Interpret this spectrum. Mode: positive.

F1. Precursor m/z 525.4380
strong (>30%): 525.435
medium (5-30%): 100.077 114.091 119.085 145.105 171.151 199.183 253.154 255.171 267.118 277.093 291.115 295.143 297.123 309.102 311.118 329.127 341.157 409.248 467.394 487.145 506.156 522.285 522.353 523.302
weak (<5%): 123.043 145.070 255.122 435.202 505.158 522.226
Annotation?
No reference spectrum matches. No formula scored well. Low-mass fragments fit 171.151 C9H19N2O+, 100.077 C5H10NO+. tR 265 s.

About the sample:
Organism: Ceratotherium simum simum
Instrument: maXis
Study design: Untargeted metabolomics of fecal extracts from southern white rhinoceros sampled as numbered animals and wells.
Extract: methanol
Material: feces
Method: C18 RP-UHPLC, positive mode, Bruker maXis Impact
Title: SD Zoo - TheWilds - Maxis
